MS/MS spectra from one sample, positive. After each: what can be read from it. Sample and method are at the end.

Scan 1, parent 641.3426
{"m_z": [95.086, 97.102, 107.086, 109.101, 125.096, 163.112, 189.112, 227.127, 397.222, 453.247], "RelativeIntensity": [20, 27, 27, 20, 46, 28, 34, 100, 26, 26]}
Fragments with one fitting formula: 109.101 C8H13+, 107.086 C8H11+, 97.102 C7H13+, 95.086 C7H11+. Retention time: 305 s.

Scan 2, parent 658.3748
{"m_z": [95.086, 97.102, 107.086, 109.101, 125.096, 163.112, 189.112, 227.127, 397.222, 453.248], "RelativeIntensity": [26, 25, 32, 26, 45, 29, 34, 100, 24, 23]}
Tentative formulas, best first: C40H52NO7+, score 0.20. Fragments with one fitting formula: 109.101 C8H13+, 107.086 C8H11+, 97.102 C7H13+, 95.086 C7H11+. Retention time: 305 s.

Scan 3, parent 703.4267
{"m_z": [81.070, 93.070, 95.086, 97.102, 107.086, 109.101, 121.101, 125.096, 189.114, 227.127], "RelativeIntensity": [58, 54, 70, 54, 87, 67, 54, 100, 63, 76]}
Tentative formulas, best first: C36H63O13+, score 0.51. If right, neutral C36H62O13, [M+H]+. Assuming C36H63O13+: fragment formulas: 227.127 C12H19O4+, 109.101 C8H13+, 107.086 C8H11+, 97.102 C7H13+, 95.086 C7H11+, 93.070 C7H9+, 81.070 C6H9+. Retention time: 305 s.

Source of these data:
Listed for the study as a whole: Homo sapiens, environmental samples
Acquired on: Orbitrap (Q-Exactive)
Preparation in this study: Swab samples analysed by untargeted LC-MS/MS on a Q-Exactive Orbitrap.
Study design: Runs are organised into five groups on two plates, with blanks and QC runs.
Run details: material: swab
